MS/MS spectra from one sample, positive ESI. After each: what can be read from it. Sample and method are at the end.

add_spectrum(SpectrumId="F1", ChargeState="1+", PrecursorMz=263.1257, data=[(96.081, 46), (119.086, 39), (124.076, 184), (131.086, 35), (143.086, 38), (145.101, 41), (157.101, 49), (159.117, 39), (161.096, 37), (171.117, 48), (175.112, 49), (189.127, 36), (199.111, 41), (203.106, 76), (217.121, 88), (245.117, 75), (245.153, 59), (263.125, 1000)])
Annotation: Mass differences fit CH2O2 to 217.121, CH2O2 + H2O to 199.111. Tentative composition C13H20NaO4+. Another ion of the same compound would help confirm this. tR 6.0 min.

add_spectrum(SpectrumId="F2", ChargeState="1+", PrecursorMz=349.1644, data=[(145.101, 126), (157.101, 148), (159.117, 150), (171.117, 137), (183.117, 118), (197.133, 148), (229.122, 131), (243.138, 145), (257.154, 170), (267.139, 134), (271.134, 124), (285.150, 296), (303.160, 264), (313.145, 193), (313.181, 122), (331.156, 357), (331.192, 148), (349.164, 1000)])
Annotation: Mass differences fit CH2O2 + H2O to 285.150. Ion C19H25O6+, likely [M+H]+ of C19H24O6; structure open. tR 6.1 min.

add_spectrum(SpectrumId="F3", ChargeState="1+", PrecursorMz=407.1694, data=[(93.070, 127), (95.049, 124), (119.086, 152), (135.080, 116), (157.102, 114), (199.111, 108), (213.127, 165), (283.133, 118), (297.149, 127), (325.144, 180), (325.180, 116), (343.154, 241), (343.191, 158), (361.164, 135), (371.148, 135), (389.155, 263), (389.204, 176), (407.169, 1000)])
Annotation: Mass differences fit 2 H2O to 371.148, CH2O2 to 361.164, CH2O2 + H2O to 343.154. Ion C21H27O8+, likely [M+H]+ of C21H26O8; structure open. tR 6.1 min.

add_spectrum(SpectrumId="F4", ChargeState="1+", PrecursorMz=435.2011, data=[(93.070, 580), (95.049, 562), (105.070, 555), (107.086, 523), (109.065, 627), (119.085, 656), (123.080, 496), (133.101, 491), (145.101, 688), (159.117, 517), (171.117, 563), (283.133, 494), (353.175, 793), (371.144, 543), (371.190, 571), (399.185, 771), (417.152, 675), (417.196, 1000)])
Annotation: Assigned ions: 353.175 C22H25O4+, 145.101 C11H13+. Tentative composition C23H31O8+. tR 6.1 min.

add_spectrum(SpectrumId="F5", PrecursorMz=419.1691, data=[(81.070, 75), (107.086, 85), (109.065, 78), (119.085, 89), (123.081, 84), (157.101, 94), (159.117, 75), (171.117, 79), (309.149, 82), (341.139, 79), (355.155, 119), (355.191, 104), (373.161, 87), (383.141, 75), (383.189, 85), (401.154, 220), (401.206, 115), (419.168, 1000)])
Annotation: Tentative composition C22H27O8+. This scan alone may not settle the call. tR 6.1 min.

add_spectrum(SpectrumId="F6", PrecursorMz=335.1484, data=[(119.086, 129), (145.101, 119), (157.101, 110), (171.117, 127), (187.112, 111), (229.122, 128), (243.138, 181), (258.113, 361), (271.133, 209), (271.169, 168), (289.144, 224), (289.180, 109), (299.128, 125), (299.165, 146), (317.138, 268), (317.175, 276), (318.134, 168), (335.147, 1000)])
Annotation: Mass differences fit H2O to 317.138, 2 H2O to 299.128, CH2O2 to 289.144, CH2O2 + H2O to 271.133. Tentative composition C18H23O6+. tR 6.2 min.

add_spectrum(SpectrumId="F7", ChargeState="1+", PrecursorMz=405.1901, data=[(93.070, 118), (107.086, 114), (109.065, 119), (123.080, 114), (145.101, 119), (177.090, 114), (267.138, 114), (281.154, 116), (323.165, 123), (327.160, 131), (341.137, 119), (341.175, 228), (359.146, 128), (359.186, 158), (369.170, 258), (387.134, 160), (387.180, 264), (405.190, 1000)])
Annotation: Mass differences fit H2O to 387.180, 2 H2O to 369.170, CH2O2 + H2O to 341.175. Ion C22H29O7+, likely [M+H]+ of C22H28O7; structure open. tR 6.2 min.

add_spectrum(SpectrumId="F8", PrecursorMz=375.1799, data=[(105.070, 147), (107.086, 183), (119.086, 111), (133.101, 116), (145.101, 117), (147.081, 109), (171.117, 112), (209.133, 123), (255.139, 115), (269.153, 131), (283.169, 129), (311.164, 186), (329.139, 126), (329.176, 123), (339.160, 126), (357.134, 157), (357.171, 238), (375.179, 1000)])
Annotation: Mass differences fit 2 H2O to 339.160, CH2O2 to 329.176, C2H6O to 329.139, CH2O2 + H2O to 311.164. Fragment formulas: 311.164 C20H23O3+, 107.086 C8H11+. Ion C21H27O6+, likely [M+H]+ of C21H26O6; structure open. tR 6.2 min.

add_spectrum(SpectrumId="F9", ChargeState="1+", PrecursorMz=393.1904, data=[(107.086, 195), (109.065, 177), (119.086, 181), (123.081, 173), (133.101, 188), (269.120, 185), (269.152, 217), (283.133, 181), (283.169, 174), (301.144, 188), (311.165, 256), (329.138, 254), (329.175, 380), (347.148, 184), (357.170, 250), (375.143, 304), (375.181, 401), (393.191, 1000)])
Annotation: Mass differences fit H2O to 375.181, 2 H2O to 357.170, C2H6O to 347.148, CH2O2 + H2O to 329.175. Fragment formulas: 375.181 C21H27O6+, 329.175 C20H25O4+, 329.138 C19H21O5+, 311.165 C20H23O3+. Ion C21H29O7+, likely [M+H]+ of C21H28O7; structure open. Class: Prenol lipids. tR 6.2 min.

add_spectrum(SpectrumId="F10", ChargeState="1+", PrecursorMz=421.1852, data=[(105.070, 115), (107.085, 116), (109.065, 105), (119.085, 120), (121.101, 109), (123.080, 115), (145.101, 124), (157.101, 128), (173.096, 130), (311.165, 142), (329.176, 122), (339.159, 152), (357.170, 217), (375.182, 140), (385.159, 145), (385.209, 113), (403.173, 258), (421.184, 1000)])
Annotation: Mass differences fit CH2O2 + H2O to 357.170. Ion C22H29O8+, likely [M+H]+ of C22H28O8; structure open. tR 6.3 min.
Possible structures for C22H28O8 [M+H]+ (probability): 0.10 CC1CC12C(=O)C1=C(C(=O)C2O)C2(C)CCCC(C)(CC(=O)O)C2C(O)C1OC=O; 0.90 not listed

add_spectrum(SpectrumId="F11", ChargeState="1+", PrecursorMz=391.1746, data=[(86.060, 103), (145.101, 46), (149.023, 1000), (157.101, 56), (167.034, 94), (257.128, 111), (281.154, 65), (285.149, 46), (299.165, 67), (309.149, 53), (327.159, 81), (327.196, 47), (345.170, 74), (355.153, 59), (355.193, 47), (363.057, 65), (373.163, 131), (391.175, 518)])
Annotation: Ion C21H27O7+, likely [M+H]+ of C21H26O7; structure open. tR 6.4 min.

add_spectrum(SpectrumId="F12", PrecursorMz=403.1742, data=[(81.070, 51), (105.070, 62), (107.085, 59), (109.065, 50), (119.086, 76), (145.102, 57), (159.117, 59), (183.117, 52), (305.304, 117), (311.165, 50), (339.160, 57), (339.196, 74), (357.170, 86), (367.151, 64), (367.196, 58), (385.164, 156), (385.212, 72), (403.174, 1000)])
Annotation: Mass differences fit H2O to 385.164, CH2O2 + H2O to 339.160. Ion C22H27O7+, likely [M+H]+ of C22H26O7; structure open. This scan alone may not settle the call. tR 6.5 min.

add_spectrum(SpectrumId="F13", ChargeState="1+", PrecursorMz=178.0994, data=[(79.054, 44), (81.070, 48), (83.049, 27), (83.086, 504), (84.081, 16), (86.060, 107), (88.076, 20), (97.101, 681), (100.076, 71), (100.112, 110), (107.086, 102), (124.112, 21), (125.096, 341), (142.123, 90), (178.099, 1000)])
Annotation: Mass differences fit HCl to 142.123. Tentatively 8-chlorooctanamide, NC(=O)CCCCCCCCl (C8H16ClNO, [M+H]+). Class: Fatty Acyls. tR 6.6 min.
Possible structures for C8H16ClNO [M+H]+ (probability): 0.64 8-chlorooctanamide, NC(=O)CCCCCCCCl; 0.36 not listed

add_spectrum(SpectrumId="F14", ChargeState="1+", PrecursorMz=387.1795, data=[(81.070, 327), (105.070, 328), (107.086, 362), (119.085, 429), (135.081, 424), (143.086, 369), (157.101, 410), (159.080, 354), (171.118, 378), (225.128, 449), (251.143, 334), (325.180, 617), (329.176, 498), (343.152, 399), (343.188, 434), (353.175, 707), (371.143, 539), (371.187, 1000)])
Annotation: Ion formula C22H27O6+; adduct and structure open. This scan alone may not settle the call. tR 6.8 min.

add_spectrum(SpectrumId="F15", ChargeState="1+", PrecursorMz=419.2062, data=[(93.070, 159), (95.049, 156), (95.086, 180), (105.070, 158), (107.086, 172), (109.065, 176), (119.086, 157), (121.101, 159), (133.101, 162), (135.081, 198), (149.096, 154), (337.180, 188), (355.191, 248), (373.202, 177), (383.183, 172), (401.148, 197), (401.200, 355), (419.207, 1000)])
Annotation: Mass differences fit CH2O2 to 373.202, CH2O2 + H2O to 355.191. Assigned ions: 355.191 C22H27O4+, 337.180 C22H25O3+, 135.081 C9H11O+, 95.086 C7H11+. Tentative composition C23H31O7+. tR 6.8 min.

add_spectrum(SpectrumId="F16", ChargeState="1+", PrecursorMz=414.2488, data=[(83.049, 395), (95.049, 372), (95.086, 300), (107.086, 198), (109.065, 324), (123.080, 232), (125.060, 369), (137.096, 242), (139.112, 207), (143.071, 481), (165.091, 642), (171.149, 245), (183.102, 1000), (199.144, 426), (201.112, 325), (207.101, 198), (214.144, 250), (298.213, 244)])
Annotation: Fragments: 183.102 C10H15O3+, 165.091 C10H13O2+, 143.071 C7H11O3+. Ion C21H36NO7+, likely [M+H]+ of C21H35NO7; structure open. tR 7.0 min.

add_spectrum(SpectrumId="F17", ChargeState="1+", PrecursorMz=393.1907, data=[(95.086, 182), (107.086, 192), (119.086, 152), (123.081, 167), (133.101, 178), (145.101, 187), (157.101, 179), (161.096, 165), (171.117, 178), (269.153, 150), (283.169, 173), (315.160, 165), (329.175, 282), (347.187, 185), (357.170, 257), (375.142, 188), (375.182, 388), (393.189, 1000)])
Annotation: Mass differences fit 2 H2O to 357.170, CH2O2 to 347.187, CH2O2 + H2O to 329.175. Assigned ions: 357.170 C21H25O5+, 329.175 C20H25O4+. Ion C21H29O7+, likely [M+H]+ of C21H28O7; structure open. tR 7.0 min.

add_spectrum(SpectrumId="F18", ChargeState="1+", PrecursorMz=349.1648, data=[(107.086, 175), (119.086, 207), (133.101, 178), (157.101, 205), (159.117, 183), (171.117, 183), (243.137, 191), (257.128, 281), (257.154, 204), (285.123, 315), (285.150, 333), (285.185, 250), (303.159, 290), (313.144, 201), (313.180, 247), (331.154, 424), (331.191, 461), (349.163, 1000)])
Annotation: Mass differences fit H2O to 331.154, 2 H2O to 313.144, CH2O2 to 303.159, CH2O2 + H2O to 285.150. Assigned ions: 331.154 C19H23O5+, 303.159 C18H23O4+, 119.086 C9H11+. Ion C19H25O6+, likely [M+H]+ of C19H24O6; structure open. tR 7.0 min.

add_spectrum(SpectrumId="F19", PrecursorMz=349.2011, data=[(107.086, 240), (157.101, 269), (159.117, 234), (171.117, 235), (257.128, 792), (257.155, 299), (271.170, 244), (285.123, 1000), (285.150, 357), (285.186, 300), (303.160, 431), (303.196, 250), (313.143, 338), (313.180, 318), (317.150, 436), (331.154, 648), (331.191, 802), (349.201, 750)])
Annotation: Mass differences fit H2O to 331.191, 2 H2O to 313.180, C2H6O to 303.160, CH2O2 + H2O to 285.186. Ion C20H29O5+, likely [M+H]+ of C20H28O5; structure open. tR 7.0 min.

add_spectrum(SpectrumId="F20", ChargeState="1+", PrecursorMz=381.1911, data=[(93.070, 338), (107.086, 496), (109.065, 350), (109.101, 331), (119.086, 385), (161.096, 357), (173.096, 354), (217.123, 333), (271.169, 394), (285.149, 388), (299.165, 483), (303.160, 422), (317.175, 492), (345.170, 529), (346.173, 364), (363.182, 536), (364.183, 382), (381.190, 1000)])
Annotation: Mass differences fit H2O to 363.182, 2 H2O to 345.170, CH2O2 + H2O to 317.175. Ion C20H29O7+, likely [M+H]+ of C20H28O7; structure open. tR 7.1 min.

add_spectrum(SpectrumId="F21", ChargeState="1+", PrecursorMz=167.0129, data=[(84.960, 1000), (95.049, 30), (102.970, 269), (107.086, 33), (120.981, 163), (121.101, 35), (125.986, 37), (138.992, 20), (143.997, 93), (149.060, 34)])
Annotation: Reads as inorganic or metal-containing ion. tR 7.2 min.

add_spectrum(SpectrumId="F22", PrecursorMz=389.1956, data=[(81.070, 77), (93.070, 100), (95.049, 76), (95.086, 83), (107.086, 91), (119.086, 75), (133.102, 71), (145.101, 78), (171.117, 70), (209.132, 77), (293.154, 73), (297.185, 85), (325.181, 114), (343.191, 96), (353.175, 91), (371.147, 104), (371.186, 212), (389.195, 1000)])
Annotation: Mass differences fit H2O to 371.186, 2 H2O to 353.175, CH2O2 to 343.191, CH2O2 + H2O to 325.181. Ion C22H29O6+, likely [M+H]+ of C22H28O6; structure open. tR 7.2 min.
Possible structures for C22H28O6 [M+H]+ (probability): 0.45 Quassin, COC1=CC(C)C2CC3OC(=O)CC4C(C)=C(OC)C(=O)C(C2(C)C1=O)C34C; 0.10 COC1=CC(C)C2CC3OC(=O)C=C4C(C)C5OCOC5C(C43C)C2(C)C1=O; 0.09 CC(C)C1(C)CC2OC23C2(C)CCC4=C(COC4=O)C2CC2OC23C1(O)C=O; 0.36 not listed

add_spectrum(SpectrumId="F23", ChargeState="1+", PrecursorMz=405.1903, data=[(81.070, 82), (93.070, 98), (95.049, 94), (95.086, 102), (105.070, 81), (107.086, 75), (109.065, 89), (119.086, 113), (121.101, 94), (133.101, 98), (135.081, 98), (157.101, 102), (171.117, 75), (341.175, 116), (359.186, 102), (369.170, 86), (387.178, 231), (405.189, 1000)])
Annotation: Mass differences fit 2 H2O to 369.170, CH2O2 to 359.186, CH2O2 + H2O to 341.175. Fragment formulas: 359.186 C21H27O5+, 341.175 C21H25O4+, 157.101 C12H13+, 119.086 C9H11+, 95.086 C7H11+, 93.070 C7H9+. Ion C22H29O7+, likely [M+H]+ of C22H28O7; structure open. tR 7.2 min.

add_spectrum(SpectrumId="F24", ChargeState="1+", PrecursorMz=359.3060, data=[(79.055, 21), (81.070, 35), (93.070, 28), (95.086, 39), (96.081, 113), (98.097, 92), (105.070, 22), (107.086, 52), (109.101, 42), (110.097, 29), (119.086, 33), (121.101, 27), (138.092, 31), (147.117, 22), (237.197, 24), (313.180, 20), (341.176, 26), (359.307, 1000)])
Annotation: Candidate ion formulas, none certain: C23H39N2O+ (88% of fragment height). The first would be C23H38N2O as [M+H]+. If C23H39N2O+: fragment formulas: 98.097 C6H12N+, 96.081 C6H10N+. tR 7.3 min.

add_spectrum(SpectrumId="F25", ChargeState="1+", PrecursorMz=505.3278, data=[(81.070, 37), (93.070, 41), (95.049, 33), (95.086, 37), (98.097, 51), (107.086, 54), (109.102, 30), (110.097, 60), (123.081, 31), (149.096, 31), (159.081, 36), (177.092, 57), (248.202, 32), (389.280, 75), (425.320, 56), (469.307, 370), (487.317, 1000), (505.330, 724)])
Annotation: Mass differences fit H2O to 487.317, 2 H2O to 469.307. Peaks explained: 487.317 C28H43N2O5+, 469.307 C28H41N2O4+, 389.280 C23H37N2O3+, 177.092 C11H13O2+, 110.097 C7H12N+, 107.086 C8H11+. Ion C28H45N2O6+, likely [M+H]+ of C28H44N2O6; structure open. tR 7.3 min.

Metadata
Source given for the study: environmental samples
MS platform: Q Exactive
Preparation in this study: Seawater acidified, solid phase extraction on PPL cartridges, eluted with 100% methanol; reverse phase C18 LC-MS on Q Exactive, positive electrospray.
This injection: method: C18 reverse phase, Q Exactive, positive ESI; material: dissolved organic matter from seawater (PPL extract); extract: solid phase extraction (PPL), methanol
Title: Lab ETNP 2017 and 2018
